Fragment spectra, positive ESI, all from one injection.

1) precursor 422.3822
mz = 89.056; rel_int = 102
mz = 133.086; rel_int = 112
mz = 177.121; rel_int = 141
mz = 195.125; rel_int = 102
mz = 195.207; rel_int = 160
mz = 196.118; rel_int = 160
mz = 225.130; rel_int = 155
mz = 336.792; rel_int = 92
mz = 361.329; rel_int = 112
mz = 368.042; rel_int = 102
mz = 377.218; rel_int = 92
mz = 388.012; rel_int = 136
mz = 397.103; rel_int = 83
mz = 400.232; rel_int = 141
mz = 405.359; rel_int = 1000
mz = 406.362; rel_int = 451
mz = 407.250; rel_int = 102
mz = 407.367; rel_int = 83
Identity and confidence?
Best ion formula, uncertain: C23H52NO5+. This scan alone may not settle the call. Retention 462 s.

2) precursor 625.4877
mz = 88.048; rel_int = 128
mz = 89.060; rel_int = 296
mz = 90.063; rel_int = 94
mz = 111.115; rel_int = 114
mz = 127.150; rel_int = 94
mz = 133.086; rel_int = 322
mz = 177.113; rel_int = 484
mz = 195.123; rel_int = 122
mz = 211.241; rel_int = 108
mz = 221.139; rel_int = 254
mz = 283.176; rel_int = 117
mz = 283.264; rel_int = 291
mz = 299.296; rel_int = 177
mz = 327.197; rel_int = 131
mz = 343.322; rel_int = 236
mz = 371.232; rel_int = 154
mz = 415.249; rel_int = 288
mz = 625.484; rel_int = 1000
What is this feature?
Best ion formula, uncertain: C33H69O10+. Estimated probability 0.57. Retention 455 s.
Chance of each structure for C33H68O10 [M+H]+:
  CCCCCCCCCCCCCCCOCCOCCOCCOCCOCCOCCOCCOCCOCCO: 0.08
  CC(C)(C)OCCCCCCCCCCCCCOCCOCCOCCOCCOCCOCCOCCOCCO: 0.05
  CCCCCCCCCCCCCOCC(CC)OCCOCCOCCOCCOCCOCCOCCOCCO: 0.04
  CCCCCCCCCCCCCOCCC(C)OCCOCCOCCOCCOCCOCCOCCOCCO: 0.04
  CCCCCCCCCCCCCOC(C)C(C)OCCOCCOCCOCCOCCOCCOCCOCCO: 0.03
  none of these: 0.76
Peak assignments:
  89.060 C4H9O2+
  133.086 C6H13O3+
  177.113 C8H17O4+
  195.123 C8H19O5+
  211.241 C15H31+
  221.139 C10H21O5+
  283.176 C12H27O7+
  283.264 C18H35O2+
  299.296 C19H39O2+
  343.322 C21H43O3+
  415.249 C18H39O10+
  625.484 precursor

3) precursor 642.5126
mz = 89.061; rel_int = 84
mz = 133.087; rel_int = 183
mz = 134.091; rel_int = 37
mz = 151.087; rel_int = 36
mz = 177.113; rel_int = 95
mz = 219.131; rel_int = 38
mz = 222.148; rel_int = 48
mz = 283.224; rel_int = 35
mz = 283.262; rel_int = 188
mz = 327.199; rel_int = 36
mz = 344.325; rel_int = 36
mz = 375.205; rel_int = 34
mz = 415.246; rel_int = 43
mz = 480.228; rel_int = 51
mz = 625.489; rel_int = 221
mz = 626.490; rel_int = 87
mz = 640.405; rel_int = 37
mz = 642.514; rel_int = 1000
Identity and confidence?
Best ion formula, uncertain: C33H72NO10+. This scan alone may not settle the call. Estimated probability 0.90. Retention 454 s.
Peak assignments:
  89.061 C4H9O2+
  133.087 C6H13O3+
  177.113 C8H17O4+
  222.148 C13H20NO2+
  283.224 C17H31O3+
  283.262 C18H35O2+
  625.489 C33H69O10+ loss of NH3
  642.514 precursor

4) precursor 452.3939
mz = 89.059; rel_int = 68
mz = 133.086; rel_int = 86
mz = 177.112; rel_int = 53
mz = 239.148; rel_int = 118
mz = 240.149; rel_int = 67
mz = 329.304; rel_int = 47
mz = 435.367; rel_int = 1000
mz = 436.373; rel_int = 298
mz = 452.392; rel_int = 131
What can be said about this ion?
[M+NH4]+ of C24H50O6; a weak lead is CCCCCCCCCCCCCCOCCOCCOCCOCCOCCO or something close to it. Likely class: Organooxygen compounds. Estimated probability 0.51. Retention 441 s.
Chance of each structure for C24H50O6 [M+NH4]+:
  CCCCCCCCCCCCCCOCCOCCOCCOCCOCCO: 0.51
  none of these: 0.49
Peak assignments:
  239.148 C10H23O6+
  435.367 C24H51O6+ loss of NH3
  452.392 precursor

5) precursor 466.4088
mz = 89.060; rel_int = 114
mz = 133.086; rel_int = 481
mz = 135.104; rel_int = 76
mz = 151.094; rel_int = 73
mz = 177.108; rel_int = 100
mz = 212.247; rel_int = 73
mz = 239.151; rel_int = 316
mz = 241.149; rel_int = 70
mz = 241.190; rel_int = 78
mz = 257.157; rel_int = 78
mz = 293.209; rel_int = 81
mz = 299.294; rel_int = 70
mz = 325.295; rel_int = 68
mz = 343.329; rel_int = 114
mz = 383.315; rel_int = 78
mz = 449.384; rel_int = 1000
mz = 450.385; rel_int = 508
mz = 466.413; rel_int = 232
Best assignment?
Best ion formula, uncertain: C25H56NO6+. Another ion of the same compound would help confirm this. Estimated probability 0.86. Retention 461 s.
Peak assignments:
  449.384 C25H53O6+ loss of NH3
  466.413 precursor

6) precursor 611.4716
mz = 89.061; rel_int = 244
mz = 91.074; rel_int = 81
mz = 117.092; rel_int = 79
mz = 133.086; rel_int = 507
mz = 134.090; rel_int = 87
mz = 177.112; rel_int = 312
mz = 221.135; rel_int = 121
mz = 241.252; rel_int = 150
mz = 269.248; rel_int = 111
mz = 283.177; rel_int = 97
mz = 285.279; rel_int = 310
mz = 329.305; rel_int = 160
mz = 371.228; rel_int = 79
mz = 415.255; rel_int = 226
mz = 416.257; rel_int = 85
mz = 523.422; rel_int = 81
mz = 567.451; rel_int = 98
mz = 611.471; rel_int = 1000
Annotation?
[M+H]+ of C32H66O10; a weak lead is CCCCCCCCCCCCCCOCCOCCOCCOCCOCCOCCOCCOCCOCCO or something close to it. Likely class: Organooxygen compounds. Estimated probability 0.69. Retention 436 s.
Chance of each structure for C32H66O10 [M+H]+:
  CCCCCCCCCCCCCCOCCOCCOCCOCCOCCOCCOCCOCCOCCO: 0.69
  none of these: 0.31
Peak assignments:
  89.061 C4H9O2+
  91.074 C4H11O2+
  117.092 C6H13O2+
  133.086 C6H13O3+
  177.112 C8H17O4+
  221.135 C17H17+
  241.252 C16H33O+
  269.248 C17H33O2+
  283.177 C12H27O7+
  285.279 C18H37O2+
  329.305 C20H41O3+
  371.228 C16H35O9+
  415.255 C18H39O10+ loss of C14H28
  523.422 C28H59O8+ loss of C4H8O2
  567.451 C30H63O9+ loss of C2H4O
  611.471 precursor

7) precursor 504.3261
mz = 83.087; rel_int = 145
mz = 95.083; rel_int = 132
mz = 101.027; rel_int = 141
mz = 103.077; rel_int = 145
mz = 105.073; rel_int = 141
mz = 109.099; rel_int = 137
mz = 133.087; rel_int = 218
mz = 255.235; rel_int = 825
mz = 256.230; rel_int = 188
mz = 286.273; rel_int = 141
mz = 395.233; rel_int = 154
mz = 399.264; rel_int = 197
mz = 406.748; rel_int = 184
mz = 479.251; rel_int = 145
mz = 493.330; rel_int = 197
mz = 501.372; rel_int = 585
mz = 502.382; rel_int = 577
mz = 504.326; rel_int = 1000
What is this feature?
Low-mass fragments fit 103.077 C5H11O2+, 83.087 C6H11+. No formula scored well. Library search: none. Retention 428 s.

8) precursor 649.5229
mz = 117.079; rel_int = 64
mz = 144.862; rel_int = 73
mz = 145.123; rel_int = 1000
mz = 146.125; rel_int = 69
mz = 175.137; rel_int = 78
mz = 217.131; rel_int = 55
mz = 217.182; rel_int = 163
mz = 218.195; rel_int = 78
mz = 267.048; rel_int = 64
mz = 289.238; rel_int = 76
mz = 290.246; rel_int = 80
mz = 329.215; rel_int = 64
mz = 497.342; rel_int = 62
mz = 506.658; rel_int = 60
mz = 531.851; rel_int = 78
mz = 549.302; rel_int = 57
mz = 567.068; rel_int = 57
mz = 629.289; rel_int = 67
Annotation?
Best ion formula, uncertain: C36H73O9+. This scan alone may not settle the call. Estimated probability 0.74. Retention 469 s.
Peak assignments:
  145.123 C8H17O2+
  217.182 C12H25O3+
  289.238 C16H33O4+
  329.215 C21H29O3+

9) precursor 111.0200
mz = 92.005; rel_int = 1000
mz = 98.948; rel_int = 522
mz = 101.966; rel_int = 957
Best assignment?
Best ion formula, uncertain: C2H8O3P+. This scan alone may not settle the call. Much of the strong signal is not assigned to this ion. Retention 482 s.

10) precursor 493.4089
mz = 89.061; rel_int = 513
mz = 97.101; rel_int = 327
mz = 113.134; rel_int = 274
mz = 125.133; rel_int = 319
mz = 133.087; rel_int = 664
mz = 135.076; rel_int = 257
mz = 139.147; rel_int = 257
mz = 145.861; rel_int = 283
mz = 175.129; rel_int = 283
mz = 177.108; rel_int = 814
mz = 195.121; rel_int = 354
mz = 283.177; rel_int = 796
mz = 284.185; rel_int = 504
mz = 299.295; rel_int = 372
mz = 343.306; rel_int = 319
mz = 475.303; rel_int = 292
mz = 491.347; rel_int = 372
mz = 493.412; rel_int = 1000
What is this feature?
Composition C27H57O7+; not identified further. This scan alone may not settle the call. Retention 461 s.

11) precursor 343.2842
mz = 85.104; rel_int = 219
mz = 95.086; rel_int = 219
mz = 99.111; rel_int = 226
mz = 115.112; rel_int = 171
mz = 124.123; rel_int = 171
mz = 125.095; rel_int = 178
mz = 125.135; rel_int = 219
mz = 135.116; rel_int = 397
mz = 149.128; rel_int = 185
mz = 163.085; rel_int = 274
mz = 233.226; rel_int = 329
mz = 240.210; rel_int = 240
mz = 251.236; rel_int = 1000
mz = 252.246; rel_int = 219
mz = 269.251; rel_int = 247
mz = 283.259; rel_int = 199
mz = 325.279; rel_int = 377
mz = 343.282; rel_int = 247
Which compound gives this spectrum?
Tentatively the lipid MG 17:1 (C20H38O4, [M+H]+). Estimated probability 0.57. Retention 427 s.
Peak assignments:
  95.086 C7H11+
  115.112 C7H15O+
  125.095 C8H13O+
  135.116 C10H15+
  233.226 C17H29+ loss of C3H10O4
  251.236 C17H31O+ loss of C3H8O3
  269.251 C17H33O2+ loss of C3H6O2
  343.282 precursor

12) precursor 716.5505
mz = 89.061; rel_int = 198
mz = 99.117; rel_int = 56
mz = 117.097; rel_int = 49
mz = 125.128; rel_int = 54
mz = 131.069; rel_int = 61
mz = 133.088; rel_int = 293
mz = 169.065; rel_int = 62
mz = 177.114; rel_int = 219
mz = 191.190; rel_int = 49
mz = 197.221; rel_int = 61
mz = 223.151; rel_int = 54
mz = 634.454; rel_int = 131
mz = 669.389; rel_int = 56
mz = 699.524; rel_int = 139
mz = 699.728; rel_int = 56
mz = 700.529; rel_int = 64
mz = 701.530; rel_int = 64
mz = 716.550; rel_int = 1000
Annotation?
Best ion formula, uncertain: C36H78NO12+. Retention 436 s.

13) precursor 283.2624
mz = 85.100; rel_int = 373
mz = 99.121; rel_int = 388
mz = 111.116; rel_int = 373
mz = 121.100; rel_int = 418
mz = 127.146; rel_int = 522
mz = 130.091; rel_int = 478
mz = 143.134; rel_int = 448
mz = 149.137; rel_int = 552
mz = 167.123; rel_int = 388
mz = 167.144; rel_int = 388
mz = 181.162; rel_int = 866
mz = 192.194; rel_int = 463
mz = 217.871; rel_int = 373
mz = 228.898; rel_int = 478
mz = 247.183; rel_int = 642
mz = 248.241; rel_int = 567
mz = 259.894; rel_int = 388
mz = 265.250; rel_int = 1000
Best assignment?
Composition C18H35O2+; not identified further. Much of the strong signal is not assigned to this ion. Retention 465 s.

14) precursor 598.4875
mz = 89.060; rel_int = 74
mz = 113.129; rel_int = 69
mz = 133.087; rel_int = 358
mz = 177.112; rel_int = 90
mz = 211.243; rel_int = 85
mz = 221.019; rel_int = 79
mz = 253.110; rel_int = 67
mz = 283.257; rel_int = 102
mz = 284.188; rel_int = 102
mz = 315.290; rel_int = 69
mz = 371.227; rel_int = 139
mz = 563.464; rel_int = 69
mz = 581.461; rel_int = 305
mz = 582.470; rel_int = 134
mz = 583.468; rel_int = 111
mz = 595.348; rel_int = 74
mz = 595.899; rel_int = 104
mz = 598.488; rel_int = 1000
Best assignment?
Best ion formula, uncertain: C31H68NO9+. This scan alone may not settle the call. Retention 454 s.

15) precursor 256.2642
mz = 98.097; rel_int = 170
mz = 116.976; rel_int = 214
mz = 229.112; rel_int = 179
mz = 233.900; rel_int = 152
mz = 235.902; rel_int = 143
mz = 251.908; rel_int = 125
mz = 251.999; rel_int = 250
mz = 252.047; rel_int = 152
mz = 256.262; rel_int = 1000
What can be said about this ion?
Best ion formula, uncertain: C16H34NO+. This scan alone may not settle the call. Retention 474 s.

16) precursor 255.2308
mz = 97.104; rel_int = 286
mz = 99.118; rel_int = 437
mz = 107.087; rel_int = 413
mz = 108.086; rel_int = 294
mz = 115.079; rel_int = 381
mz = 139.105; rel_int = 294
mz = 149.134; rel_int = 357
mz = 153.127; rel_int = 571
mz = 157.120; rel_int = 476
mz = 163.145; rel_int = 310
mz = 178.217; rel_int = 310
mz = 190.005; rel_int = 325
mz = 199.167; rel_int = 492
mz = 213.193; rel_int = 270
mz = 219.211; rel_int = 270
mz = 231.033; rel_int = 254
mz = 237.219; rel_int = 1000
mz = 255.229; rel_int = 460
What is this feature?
Composition C16H31O2+; not identified further. Much of the strong signal is not assigned to this ion. Retention 431 s.

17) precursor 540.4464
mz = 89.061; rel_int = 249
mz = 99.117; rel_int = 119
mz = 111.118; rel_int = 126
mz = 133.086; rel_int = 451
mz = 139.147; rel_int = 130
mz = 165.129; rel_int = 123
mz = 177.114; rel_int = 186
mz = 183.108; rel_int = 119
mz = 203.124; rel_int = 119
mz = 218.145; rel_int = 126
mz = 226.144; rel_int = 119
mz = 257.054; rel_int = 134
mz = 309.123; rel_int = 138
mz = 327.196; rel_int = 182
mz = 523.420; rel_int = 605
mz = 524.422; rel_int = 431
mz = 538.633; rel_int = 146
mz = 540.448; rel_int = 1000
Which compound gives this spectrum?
Best ion formula, uncertain: C28H62NO8+. Estimated probability 0.63. Retention 441 s.
Peak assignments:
  99.117 C7H15+
  111.118 C8H15+
  139.147 C10H19+
  165.129 C11H17O+
  226.144 C12H20NO3+
  523.420 C28H59O8+ loss of NH3
  524.422 C27H58NO8+ loss of CH4
  540.448 precursor

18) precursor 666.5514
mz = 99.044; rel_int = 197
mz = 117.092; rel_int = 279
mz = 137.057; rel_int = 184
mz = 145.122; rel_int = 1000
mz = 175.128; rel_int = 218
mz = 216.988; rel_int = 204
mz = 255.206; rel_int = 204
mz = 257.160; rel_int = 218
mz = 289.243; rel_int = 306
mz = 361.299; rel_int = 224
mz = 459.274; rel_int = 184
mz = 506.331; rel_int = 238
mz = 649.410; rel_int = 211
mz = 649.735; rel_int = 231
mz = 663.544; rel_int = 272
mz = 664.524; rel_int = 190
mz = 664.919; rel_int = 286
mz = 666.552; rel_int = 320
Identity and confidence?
Best ion formula, uncertain: C36H76NO9+. This scan alone may not settle the call. Retention 472 s.

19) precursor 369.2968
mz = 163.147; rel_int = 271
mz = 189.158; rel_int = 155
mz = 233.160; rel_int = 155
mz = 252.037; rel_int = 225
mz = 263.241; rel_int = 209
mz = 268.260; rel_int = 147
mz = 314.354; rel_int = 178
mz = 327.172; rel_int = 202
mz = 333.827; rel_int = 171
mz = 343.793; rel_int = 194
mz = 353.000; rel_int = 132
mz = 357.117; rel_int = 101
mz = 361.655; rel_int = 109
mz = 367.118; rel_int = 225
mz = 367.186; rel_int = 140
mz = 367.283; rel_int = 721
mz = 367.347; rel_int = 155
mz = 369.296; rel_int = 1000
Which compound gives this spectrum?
Best ion formula, uncertain: C20H42NaO4+. Another ion of the same compound would help confirm this. Retention 445 s.

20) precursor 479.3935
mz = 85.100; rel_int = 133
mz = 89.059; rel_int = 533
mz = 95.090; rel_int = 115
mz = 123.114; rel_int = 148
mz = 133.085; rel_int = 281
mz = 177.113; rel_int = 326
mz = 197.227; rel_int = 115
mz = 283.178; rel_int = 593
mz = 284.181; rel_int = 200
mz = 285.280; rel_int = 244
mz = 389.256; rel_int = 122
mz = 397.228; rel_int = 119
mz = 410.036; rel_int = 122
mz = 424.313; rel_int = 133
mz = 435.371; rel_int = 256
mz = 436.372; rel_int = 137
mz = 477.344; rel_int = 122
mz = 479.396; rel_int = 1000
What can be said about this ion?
Best ion formula, uncertain: C26H55O7+. Retention 441 s.

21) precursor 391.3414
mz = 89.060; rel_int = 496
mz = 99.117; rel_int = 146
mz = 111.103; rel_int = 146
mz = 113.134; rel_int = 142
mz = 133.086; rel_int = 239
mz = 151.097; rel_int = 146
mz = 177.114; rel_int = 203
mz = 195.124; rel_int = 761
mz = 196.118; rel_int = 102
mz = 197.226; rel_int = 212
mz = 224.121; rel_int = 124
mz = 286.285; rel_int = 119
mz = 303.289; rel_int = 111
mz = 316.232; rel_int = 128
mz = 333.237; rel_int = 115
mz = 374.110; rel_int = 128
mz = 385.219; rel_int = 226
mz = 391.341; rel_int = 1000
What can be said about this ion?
Best ion formula, uncertain: C22H47O5+. Likely class: Organooxygen compounds. Estimated probability 0.57. Retention 443 s.
Chance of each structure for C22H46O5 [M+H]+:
  2-[2-[2-(2-tetradecoxyethoxy)ethoxy]ethoxy]ethanol, CCCCCCCCCCCCCCOCCOCCOCCOCCO: 0.38
  none of these: 0.62
Peak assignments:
  99.117 C7H15+
  113.134 C8H17+
  151.097 C6H15O4+
  195.124 C8H19O5+ loss of C14H28
  197.226 C14H29+ loss of C8H18O5
  303.289 C18H39O3+ loss of C4H8O2
  391.341 precursor

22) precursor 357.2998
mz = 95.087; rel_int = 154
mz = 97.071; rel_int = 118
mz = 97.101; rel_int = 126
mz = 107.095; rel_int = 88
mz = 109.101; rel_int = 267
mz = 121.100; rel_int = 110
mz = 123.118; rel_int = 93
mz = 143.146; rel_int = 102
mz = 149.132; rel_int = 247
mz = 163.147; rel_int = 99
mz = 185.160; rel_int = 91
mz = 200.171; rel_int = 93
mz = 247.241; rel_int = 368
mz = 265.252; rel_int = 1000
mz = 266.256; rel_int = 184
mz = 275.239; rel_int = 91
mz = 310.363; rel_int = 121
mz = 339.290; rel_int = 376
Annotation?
Composition C21H41O4+; not identified further. Estimated probability 1.00. Retention 442 s.
Peak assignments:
  95.087 C7H11+
  97.101 C7H13+
  109.101 C8H13+
  121.100 C9H13+
  123.118 C9H15+
  149.132 C11H17+
  163.147 C12H19+ loss of C9H22O4
  247.241 C18H31+ loss of C3H10O4
  265.252 C18H33O+ loss of C3H8O3
  275.239 C19H31O+ loss of C2H10O3
  339.290 C21H39O3+ loss of H2O

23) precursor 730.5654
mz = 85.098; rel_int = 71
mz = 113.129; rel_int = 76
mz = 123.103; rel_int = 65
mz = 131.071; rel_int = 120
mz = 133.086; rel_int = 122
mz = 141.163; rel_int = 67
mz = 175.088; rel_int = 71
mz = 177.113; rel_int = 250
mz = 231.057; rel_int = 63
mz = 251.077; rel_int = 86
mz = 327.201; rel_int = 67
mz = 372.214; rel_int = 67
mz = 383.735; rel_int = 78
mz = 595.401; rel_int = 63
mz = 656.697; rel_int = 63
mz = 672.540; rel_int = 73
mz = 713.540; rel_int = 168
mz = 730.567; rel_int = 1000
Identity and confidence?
Best ion formula, uncertain: C37H80NO12+. Retention 454 s.

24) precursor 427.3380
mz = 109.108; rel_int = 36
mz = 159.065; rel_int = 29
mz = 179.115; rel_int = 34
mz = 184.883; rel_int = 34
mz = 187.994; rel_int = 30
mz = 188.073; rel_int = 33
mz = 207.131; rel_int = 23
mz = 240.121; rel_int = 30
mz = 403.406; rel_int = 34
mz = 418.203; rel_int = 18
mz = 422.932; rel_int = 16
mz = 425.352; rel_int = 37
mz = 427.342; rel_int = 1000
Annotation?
Best ion formula, uncertain: C23H48NaO5+. Another ion of the same compound would help confirm this. Retention 460 s.

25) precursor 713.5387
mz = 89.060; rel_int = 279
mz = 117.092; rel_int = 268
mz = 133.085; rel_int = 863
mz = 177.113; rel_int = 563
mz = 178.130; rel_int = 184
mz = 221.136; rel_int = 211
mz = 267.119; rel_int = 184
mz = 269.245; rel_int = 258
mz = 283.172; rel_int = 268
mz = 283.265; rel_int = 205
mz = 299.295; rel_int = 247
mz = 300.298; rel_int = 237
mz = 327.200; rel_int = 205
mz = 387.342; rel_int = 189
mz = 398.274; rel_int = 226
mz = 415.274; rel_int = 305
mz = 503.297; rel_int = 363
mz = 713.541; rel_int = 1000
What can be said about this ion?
Best ion formula, uncertain: C37H77O12+. Estimated probability 0.57. Retention 453 s.
Chance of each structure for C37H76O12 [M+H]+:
  CCCCCCCCCCCCCCCOCCOCCOCCOCCOCCOCCOCCOCCOCCOCCOCCO: 0.29
  none of these: 0.71
Peak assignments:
  89.060 C4H9O2+
  117.092 C6H13O2+
  133.085 C6H13O3+
  177.113 C8H17O4+
  221.136 C10H21O5+
  269.245 C17H33O2+
  283.265 C18H35O2+
  299.295 C19H39O2+
  327.200 C14H31O8+
  713.541 precursor

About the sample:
Sample origin: Homo sapiens
Acquired on: maXis
Sample metadata: material: skin swab, upper back; method: reverse phase C18, positive ESI, Maxis Impact II; time: Week 9; clinical group: healthy
Project: Lululemon clothes study
